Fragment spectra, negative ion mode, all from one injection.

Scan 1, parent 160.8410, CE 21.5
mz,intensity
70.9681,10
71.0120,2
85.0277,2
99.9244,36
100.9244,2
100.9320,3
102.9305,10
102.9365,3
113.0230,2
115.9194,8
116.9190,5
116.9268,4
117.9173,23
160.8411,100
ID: Likely inorganic or metal-containing ion. The spectrum may be mixed. Retention 30.4 min.

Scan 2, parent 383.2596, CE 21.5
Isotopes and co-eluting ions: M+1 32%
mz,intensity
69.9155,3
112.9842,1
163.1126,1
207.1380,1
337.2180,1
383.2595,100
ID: Likely formula C25H36O3 ([M-H]-, ion C25H35O3-). Retention 30.3 min.

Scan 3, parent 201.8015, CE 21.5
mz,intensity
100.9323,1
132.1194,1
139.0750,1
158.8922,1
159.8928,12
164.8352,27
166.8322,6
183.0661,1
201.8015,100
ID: Likely inorganic or metal-containing ion. Retention 30.4 min.

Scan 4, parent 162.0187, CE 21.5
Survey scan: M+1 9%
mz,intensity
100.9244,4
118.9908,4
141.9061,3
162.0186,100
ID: Likely inorganic or metal-containing ion. This scan alone may not settle the call. Retention 30.4 min.

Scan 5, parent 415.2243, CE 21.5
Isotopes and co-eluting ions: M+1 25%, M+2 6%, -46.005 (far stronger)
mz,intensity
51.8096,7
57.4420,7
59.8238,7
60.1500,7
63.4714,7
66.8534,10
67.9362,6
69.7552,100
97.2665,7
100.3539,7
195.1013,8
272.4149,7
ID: Best ion formula, uncertain: C23H31N2O5-. This scan alone may not settle the call. Much of the strong signal is not assigned to this ion. Retention 30.2 min.

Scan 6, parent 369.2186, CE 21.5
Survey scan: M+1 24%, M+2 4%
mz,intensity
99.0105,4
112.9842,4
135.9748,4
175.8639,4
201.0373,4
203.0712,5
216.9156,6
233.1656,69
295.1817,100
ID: Best ion formula, uncertain: C22H29N2O3-. This scan alone may not settle the call. Retention 30.2 min.
Fragment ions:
295.1817 C19H23N2O- (C3H6O2 lost)
233.1656 C14H21N2O- (C8H8O2 lost)
203.0712 C12H11O3- (C10H18N2 lost)

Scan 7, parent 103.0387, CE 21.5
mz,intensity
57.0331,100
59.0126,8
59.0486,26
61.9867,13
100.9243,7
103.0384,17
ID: Neutral losses: CO2 to 59.0486, CH2O2 to 57.0331. Retention 30.3 min.

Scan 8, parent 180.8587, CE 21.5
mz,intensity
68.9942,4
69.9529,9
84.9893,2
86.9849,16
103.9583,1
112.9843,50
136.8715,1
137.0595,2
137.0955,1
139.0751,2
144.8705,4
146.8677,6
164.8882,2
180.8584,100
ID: Likely inorganic or metal-containing ion. The spectrum may be mixed. Retention 30.2 min.

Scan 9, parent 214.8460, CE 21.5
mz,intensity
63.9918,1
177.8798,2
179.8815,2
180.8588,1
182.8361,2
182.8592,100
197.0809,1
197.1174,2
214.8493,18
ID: Likely inorganic or metal-containing ion. The spectrum may be mixed. Retention 30.2 min.

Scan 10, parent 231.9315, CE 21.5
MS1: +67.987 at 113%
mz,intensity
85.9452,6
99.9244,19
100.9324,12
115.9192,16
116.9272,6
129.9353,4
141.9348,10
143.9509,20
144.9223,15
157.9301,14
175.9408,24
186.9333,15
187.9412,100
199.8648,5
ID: Likely inorganic or metal-containing ion. Retention 30.4 min.

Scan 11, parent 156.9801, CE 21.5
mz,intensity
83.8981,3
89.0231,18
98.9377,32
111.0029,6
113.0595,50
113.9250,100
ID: Likely inorganic or metal-containing ion. The spectrum may be mixed. Retention 30.3 min.

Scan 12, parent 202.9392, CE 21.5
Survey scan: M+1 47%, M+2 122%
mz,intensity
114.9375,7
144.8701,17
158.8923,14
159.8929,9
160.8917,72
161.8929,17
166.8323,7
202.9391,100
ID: Likely inorganic or metal-containing ion. Retention 30.3 min.

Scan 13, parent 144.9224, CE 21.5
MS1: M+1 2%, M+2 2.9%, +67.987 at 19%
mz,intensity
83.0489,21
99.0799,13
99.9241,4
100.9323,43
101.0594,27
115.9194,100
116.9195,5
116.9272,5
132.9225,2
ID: Likely inorganic or metal-containing ion. Retention 30.4 min.

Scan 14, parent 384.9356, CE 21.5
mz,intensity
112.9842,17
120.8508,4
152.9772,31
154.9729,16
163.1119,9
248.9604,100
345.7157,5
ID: Likely inorganic or metal-containing ion. The spectrum may be mixed. Retention 30.3 min.

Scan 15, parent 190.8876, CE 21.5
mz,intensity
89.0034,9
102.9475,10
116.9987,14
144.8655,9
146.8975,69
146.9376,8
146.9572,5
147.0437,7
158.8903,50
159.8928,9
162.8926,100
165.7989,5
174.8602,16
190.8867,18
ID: Likely inorganic or metal-containing ion. The spectrum may be mixed. Retention 30.3 min.

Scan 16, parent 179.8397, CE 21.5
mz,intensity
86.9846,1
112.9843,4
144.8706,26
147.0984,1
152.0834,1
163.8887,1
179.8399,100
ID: Likely inorganic or metal-containing ion. Retention 30.2 min.

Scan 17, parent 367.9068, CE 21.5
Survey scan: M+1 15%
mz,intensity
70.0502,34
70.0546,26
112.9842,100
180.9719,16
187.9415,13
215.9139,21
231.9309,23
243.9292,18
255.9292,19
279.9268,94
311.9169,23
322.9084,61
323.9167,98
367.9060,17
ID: Likely inorganic or metal-containing ion. Retention 30.3 min.

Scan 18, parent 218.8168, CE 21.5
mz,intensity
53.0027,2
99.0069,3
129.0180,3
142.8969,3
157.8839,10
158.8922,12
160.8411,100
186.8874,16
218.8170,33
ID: Likely inorganic or metal-containing ion. Retention 30.4 min.

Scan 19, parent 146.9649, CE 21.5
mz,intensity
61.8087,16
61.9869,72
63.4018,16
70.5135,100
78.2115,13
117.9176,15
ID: Likely inorganic or metal-containing ion. This scan alone may not settle the call. The spectrum may be mixed. Retention 30.4 min.

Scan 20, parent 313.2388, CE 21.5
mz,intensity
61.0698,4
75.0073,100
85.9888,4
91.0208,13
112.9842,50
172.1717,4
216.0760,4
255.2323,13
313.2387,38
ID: Likely formula C18H34O4 ([M-H]-, ion C18H33O4-). Much of the strong signal is not assigned to this ion. Retention 30.3 min.

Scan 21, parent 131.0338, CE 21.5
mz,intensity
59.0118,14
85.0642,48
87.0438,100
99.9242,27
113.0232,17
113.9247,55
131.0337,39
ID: Neutral losses: CO2 to 87.0438. The spectrum may be mixed. Retention 30.4 min.

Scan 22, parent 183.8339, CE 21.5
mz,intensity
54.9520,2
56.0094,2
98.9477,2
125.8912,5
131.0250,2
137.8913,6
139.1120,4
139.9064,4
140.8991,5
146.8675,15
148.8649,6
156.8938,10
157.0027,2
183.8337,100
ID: Likely inorganic or metal-containing ion. Retention 30.3 min.

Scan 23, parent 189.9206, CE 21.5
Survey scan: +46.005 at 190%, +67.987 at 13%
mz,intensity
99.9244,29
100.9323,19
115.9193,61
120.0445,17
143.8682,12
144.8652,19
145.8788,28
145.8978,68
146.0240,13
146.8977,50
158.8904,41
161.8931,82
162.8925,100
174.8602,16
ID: Likely inorganic or metal-containing ion. Retention 30.3 min.

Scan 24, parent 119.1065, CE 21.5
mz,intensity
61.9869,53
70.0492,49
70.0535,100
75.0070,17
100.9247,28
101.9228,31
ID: Likely inorganic or metal-containing ion. This scan alone may not settle the call. The spectrum may be mixed. Retention 30.3 min.

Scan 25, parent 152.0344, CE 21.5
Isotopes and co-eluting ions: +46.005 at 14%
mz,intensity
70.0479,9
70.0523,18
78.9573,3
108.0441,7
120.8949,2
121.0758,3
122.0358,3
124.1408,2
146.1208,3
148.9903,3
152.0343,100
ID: Neutral losses: CO2 to 108.0441. Retention 30.3 min.

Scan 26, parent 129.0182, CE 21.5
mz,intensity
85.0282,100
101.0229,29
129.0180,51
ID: Likely formula C5H6O4 ([M-H]-, ion C5H5O4-). The spectrum may be mixed. Retention 30.2 min.

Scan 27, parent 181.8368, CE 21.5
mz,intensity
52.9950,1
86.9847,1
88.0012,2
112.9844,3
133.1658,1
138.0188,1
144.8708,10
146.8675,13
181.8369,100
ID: Likely inorganic or metal-containing ion. Retention 30.2 min.

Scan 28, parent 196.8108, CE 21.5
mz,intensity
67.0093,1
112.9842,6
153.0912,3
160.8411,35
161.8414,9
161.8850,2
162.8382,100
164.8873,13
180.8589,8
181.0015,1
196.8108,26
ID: Likely inorganic or metal-containing ion. The spectrum may be mixed. Retention 30.4 min.

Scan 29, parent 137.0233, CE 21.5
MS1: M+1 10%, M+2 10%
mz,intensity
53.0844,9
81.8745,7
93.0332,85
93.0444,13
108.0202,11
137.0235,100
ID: Likely inorganic or metal-containing ion. This scan alone may not settle the call. Retention 30.2 min.

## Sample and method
Organism or sample type: Solanum lycopersicum
Instrument: Thermo Q Exactive Plus Orbitrap
Sample: extract: isopropanol/chloroform/methanol lipid extraction; treatment: hypoxia (48 h waterlogging); material: roots; method: C30 reversed phase, negative mode; strain: Moneymaker; chromatography: Reversed phase; Thermo Accucore C30 (150 x 2.1mm,2.6um)
Title: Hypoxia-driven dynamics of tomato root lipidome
